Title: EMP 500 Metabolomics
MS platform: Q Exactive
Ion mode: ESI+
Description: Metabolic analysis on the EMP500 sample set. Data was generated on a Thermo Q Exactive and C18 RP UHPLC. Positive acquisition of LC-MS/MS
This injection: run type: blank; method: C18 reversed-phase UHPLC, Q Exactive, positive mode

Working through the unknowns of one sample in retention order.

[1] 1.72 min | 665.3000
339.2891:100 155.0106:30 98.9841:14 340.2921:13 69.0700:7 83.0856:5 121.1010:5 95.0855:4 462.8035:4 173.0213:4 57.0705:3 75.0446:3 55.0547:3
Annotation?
By mass alone: 121.1010 C9H13+, 83.0856 C6H11+, 69.0700 C5H9+.

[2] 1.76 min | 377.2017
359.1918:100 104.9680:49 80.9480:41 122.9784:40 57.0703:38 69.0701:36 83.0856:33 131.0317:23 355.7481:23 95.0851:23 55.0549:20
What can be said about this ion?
Precursor loses H2O to 359.1918. By mass alone: 95.0851 C7H11+, 83.0856 C6H11+, 69.0701 C5H9+, 57.0703 C4H9+, 55.0549 C4H7+.

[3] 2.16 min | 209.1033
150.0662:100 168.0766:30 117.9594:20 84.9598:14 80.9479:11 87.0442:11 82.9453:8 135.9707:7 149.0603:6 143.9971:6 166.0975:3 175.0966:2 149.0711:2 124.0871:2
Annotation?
Best ion formula, uncertain: C9H13N4O2+. Another ion of the same compound would help confirm this.
Peaks:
  m/z 87.0442 C4H7O2+
  m/z 150.0662 C7H8N3O+ (C2H5NO lost)
  m/z 168.0766 C7H10N3O2+ (C2H3N lost)

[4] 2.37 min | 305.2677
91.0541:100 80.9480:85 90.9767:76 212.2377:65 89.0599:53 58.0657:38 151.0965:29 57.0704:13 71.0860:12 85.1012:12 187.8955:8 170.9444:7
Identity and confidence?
Tentatively 2-[2-(2-undecoxyethoxy)ethoxy]ethanol, CCCCCCCCCCCOCCOCCOCCO or a related isomer (C17H36O4, [M+H]+).

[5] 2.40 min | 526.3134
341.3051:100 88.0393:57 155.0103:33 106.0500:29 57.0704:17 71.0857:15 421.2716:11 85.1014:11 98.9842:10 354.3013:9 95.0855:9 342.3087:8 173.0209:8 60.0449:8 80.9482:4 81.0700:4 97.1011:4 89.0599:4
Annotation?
Tentatively the lipid LPS 18:0 (C24H48NO9P, [M+H]+).
Peaks:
  m/z 57.0704 C4H9+
  m/z 60.0449 C2H6NO+
  m/z 71.0857 C5H11+
  m/z 81.0700 C6H9+
  m/z 85.1014 C6H13+
  m/z 88.0393 C3H6NO2+
  m/z 95.0855 C7H11+
  m/z 97.1011 C7H13+
  m/z 98.9842 H4O4P+
  m/z 106.0500 C3H8NO3+
  m/z 155.0103 C3H8O5P+
  m/z 173.0209 C3H10O6P+
  m/z 341.3051 C21H41O3+
  m/z 354.3013 C21H40NO3+
  m/z 421.2716 C21H42O6P+

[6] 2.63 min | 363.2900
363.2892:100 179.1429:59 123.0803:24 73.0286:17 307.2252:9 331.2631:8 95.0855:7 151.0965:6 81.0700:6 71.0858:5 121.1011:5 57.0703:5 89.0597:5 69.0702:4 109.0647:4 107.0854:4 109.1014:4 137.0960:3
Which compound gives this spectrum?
Best ion formula, uncertain: C23H39O3+.
Peaks:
  m/z 57.0703 C4H9+
  m/z 69.0702 C5H9+
  m/z 71.0858 C5H11+
  m/z 73.0286 C3H5O2+
  m/z 81.0700 C6H9+
  m/z 95.0855 C7H11+
  m/z 107.0854 C8H11+
  m/z 109.0647 C7H9O+
  m/z 109.1014 C8H13+
  m/z 121.1011 C9H13+
  m/z 123.0803 C8H11O+
  m/z 137.0960 C9H13O+
  m/z 179.1429 C12H19O+
  m/z 331.2631 C22H35O2+ (CH4O lost)
  m/z 363.2892 precursor

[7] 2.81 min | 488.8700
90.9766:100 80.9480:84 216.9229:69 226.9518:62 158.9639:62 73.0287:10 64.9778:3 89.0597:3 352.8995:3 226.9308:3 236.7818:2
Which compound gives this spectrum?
Reads as inorganic or metal-containing ion.

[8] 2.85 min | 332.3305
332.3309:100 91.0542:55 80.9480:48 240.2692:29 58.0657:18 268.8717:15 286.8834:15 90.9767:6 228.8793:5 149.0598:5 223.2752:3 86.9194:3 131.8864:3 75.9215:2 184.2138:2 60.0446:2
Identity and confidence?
Benzyl-dimethyl-tetradecylammonium, CCCCCCCCCCCCCC[N+](C)(C)Cc1ccccc1 or a close isomer (C23H42N, [M]+). This scan alone may not settle the call.
Peaks:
  m/z 58.0657 C3H8N+
  m/z 91.0542 C7H7+
  m/z 240.2692 C16H34N+ (C7H8 lost)
  m/z 332.3309 precursor
Chance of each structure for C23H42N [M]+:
  Benzyl-dimethyl-tetradecylammonium, CCCCCCCCCCCCCC[N+](C)(C)Cc1ccccc1, p=0.92
  something else, p=0.08

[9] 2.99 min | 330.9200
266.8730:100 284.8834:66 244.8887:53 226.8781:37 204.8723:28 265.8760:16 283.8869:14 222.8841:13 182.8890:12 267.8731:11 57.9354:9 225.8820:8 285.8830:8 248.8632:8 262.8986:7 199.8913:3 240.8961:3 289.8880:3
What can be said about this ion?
Reads as inorganic or metal-containing ion.

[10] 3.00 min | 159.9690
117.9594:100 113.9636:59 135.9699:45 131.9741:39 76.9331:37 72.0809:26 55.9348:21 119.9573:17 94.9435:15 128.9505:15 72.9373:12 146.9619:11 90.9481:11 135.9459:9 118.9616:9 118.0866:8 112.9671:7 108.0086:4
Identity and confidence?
Reads as inorganic or metal-containing ion.

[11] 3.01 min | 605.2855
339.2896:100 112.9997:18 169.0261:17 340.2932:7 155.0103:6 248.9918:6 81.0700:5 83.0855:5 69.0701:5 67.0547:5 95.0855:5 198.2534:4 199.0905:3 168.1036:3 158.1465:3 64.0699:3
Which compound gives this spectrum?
By mass alone: 83.0855 C6H11+, 81.0700 C6H9+.

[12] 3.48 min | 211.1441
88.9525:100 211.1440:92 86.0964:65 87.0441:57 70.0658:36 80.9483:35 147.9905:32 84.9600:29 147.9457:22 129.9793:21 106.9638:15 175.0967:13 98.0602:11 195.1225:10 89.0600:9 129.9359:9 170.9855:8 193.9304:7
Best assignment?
Ion formula C11H19N2O2+; adduct and structure open. Much of the strong signal is not assigned to this ion.

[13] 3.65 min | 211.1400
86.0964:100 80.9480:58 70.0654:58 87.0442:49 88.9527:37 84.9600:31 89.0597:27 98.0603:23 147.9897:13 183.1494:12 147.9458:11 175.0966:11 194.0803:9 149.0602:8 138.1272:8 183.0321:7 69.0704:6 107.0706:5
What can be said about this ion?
By mass alone: 138.1272 C9H16N+, 89.0597 C4H9O2+, 87.0442 C4H7O2+, 86.0964 C5H12N+, 70.0654 C4H8N+. Commonly read as 89.0597 (polyethylene glycol unit), 86.0964 (leucine or isoleucine immonium), 70.0654 (proline immonium), though other structures fit.

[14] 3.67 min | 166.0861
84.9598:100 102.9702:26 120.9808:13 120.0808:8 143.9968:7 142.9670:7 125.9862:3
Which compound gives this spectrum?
Ion formula C9H12NO2+; adduct and structure open. Much of the strong signal is not assigned to this ion.

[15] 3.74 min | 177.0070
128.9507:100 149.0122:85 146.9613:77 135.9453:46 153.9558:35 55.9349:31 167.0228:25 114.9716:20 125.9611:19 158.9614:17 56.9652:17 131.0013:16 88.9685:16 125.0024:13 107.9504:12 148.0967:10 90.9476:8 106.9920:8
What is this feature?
Probably not a sample metabolite as such: iron adduct ion, FeC2H9N4O2+.
